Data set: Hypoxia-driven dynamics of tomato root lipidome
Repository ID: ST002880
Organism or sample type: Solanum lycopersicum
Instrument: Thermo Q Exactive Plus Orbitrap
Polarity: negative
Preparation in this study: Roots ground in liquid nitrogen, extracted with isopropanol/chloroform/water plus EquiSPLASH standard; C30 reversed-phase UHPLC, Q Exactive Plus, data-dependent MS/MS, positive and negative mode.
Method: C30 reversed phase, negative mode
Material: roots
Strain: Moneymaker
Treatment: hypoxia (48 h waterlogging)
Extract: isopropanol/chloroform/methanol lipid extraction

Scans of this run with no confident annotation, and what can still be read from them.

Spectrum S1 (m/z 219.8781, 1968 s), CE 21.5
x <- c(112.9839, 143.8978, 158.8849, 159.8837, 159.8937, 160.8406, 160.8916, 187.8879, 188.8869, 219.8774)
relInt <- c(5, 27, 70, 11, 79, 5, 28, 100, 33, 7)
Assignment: Reads as inorganic or metal-containing ion. (p = 0.80)

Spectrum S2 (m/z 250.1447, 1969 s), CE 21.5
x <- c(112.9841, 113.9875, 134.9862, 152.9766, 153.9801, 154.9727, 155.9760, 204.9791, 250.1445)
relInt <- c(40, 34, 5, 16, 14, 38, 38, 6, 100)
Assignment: Reads as inorganic or metal-containing ion. (p = 0.80) The spectrum may be mixed.

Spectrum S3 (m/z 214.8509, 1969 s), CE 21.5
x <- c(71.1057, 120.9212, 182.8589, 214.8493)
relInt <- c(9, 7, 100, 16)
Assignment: Reads as inorganic or metal-containing ion. (p = 0.65) The spectrum may be mixed.

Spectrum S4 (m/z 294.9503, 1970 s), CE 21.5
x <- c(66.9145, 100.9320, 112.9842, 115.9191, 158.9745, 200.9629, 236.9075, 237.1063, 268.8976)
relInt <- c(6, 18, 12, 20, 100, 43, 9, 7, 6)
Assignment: Reads as inorganic or metal-containing ion. (p = 0.80)

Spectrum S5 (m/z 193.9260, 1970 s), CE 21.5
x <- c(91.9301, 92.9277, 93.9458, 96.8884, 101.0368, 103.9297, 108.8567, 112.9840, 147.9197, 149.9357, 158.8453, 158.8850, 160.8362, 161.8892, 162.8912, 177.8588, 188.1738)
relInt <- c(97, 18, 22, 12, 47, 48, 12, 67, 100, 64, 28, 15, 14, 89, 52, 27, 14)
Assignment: Reads as inorganic or metal-containing ion. (p = 0.80) The spectrum may be mixed.

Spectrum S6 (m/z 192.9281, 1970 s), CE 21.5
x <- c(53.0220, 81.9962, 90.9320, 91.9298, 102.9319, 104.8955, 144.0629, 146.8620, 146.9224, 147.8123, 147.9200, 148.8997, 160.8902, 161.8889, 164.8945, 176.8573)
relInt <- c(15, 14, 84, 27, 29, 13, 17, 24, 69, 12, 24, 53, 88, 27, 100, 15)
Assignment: Reads as inorganic or metal-containing ion. (p = 0.80) The spectrum may be mixed.

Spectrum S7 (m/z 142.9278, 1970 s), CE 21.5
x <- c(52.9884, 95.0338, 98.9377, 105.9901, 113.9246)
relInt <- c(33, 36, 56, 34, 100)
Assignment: Reads as inorganic or metal-containing ion. A better scan would help confirm this. (p = 0.78) The spectrum may be mixed.

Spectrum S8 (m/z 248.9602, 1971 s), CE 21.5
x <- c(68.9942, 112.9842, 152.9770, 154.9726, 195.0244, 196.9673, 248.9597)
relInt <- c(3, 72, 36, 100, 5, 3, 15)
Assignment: Reads as inorganic or metal-containing ion. (p = 0.80)

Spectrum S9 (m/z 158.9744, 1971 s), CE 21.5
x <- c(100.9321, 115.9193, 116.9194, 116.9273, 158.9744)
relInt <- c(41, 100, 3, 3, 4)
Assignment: Reads as inorganic or metal-containing ion. (p = 0.80)

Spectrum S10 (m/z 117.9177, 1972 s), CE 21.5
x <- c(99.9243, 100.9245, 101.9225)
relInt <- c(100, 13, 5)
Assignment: Reads as inorganic or metal-containing ion. A better scan would help confirm this. (p = 0.78) The spectrum may be mixed.

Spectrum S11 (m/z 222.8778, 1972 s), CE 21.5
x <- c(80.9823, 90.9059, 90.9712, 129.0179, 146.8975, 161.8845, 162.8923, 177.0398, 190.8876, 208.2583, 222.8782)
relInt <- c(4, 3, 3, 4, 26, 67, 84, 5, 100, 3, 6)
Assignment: Reads as inorganic or metal-containing ion. (p = 0.80)

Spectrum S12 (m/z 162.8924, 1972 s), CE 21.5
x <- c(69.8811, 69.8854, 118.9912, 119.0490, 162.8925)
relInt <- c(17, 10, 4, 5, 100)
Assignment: Reads as inorganic or metal-containing ion. A better scan would help confirm this. (p = 0.78)

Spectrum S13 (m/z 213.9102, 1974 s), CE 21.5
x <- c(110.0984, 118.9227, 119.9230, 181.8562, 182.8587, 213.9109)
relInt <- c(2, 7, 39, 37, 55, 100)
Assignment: Reads as inorganic or metal-containing ion. (p = 0.80)

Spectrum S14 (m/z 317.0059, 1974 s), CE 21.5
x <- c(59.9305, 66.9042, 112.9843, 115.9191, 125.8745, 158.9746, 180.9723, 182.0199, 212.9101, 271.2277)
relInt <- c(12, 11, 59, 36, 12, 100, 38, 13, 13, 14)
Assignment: Reads as inorganic or metal-containing ion. (p = 0.80)

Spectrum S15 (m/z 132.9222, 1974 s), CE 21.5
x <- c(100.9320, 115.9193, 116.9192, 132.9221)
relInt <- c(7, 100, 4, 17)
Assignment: Reads as inorganic or metal-containing ion. A better scan would help confirm this. (p = 0.78)
